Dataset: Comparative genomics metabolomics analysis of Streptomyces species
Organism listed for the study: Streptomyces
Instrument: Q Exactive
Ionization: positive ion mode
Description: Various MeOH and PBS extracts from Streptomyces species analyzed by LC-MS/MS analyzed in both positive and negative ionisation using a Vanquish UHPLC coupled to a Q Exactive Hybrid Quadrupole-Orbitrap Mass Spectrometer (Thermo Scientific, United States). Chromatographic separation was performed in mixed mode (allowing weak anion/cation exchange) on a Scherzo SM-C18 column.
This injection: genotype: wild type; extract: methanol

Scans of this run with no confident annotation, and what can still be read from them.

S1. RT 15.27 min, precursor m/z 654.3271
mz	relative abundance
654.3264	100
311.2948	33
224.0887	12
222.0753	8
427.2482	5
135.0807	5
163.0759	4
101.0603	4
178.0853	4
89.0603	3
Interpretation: Fragments with one fitting formula: 135.0807 C9H11O+, 101.0603 C5H9O2+, 89.0603 C4H9O2+.

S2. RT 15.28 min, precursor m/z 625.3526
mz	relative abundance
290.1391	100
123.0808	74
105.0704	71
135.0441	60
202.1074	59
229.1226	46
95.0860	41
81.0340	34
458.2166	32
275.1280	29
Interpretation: Fragments with one fitting formula: 123.0808 C8H11O+, 105.0704 C8H9+, 95.0860 C7H11+, 81.0340 C5H5O+.

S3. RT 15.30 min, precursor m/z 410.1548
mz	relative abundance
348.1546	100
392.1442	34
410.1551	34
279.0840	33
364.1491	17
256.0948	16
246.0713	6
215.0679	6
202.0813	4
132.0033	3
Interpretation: Precursor loses H2O to 392.1442, CH2O2 to 364.1491.

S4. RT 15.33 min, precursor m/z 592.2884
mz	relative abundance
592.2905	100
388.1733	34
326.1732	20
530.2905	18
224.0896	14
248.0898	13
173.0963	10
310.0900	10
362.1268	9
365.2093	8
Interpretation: Candidate ion formulas, none certain: C27H47NO11P+, score 0.61; C32H43NNaO8+, score 0.34. Top candidate: [M+H]+ of C27H46NO11P. Under C27H47NO11P+: fragments: 530.2905 C26H45NO8P+, 388.1733 C14H31NO9P+, 365.2093 C17H34O6P+, 326.1732 C13H29NO6P+, 310.0900 C7H21NO10P+, 248.0898 C6H19NO7P+, 173.0963 C12H13O+.

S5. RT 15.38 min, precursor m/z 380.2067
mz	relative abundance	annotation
154.0499	100	C7H8NO3+
240.1232	64	C12H18NO4+ loss of C8H12O2
97.0653	56	C6H9O+
138.0186	41	C6H4NO3+
286.1291	37	C13H20NO6+ loss of C7H10
232.0967	24	C13H14NO3+ loss of C7H16O3
307.1536	23
123.0807	22	C8H11O+
156.0290	18	C6H6NO4+
112.0398	18	C5H6NO2+
Interpretation: Likely formula C20H29NO6 ([M+H]+, ion C20H30NO6+). Confidence 0.89.

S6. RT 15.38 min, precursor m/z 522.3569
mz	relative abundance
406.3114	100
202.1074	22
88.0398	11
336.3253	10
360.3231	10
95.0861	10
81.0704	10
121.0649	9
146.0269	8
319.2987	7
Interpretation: Fragments with one fitting formula: 121.0649 C8H9O+, 95.0861 C7H11+, 88.0398 C3H6NO2+, 81.0704 C6H9+.

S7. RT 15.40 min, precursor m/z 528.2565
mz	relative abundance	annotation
528.2574	100	precursor
496.2309	92	C26H35NNaO7+ loss of CH4O
313.1412	18	C17H22NaO4+
141.0912	12	C8H13O2+
224.0893	11	C9H15NNaO4+
327.1566	11	C18H24NaO4+
227.0920	8	C11H15O5+
81.0705	7	C6H9+
71.0498	6	C4H7O+
105.0704	5	C8H9+
Interpretation: Ion formula probably C27H39NNaO8+. Confidence 0.58.

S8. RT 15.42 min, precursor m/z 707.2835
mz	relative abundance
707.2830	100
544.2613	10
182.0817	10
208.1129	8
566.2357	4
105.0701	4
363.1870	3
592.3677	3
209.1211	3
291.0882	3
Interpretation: Fragments with one fitting formula: 105.0701 C8H9+.

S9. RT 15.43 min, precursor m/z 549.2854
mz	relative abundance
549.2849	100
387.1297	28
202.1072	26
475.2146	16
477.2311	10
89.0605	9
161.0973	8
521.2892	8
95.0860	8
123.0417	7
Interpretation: Fragments with one fitting formula: 95.0860 C7H11+.

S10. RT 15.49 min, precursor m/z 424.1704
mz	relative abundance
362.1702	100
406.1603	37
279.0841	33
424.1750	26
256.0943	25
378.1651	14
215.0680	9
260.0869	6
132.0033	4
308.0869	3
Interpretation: Precursor loses H2O to 406.1603, CH2O2 to 378.1651.

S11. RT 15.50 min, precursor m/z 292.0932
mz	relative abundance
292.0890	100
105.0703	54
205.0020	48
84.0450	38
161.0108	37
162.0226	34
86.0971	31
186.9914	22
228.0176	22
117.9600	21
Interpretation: Fragments with one fitting formula: 105.0703 C8H9+, 86.0971 C5H12N+, 84.0450 C4H6NO+. Possible markers: 86.0971 (leucine or isoleucine immonium), 84.0450 (glutamate or glutamine fragment).

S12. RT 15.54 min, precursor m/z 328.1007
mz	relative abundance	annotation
328.1003	100	precursor
215.0163	87	C6H8NaO7+ loss of C6H11NO
154.0839	43	C6H13NNaO2+ loss of C6H6O6
229.0608	10
197.0059	7	C6H6NaO6+ loss of C6H13NO2
257.0558	7
Interpretation: Ion formula probably C12H19NNaO8+. Confidence 0.52.

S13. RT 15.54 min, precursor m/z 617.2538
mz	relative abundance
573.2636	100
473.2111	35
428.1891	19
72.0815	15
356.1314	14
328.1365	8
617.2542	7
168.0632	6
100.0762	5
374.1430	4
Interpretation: Precursor loses CO2 to 573.2636. Fragments with one fitting formula: 100.0762 C5H10NO+, 72.0815 C4H10N+.

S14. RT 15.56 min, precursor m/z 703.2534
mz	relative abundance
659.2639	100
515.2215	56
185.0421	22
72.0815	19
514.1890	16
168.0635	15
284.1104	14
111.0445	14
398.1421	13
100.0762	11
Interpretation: Precursor loses CO2 to 659.2639. Fragments with one fitting formula: 111.0445 C6H7O2+, 100.0762 C5H10NO+.

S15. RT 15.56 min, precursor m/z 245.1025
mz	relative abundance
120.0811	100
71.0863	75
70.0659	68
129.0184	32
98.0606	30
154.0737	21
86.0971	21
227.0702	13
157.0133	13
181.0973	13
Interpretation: Fragments with one fitting formula: 129.0184 C5H5O4+, 120.0811 C8H10N+, 98.0606 C5H8NO+, 86.0971 C5H12N+, 71.0863 C5H11+. Possible markers: 120.0811 (phenylalanine immonium), 86.0971 (leucine or isoleucine immonium).
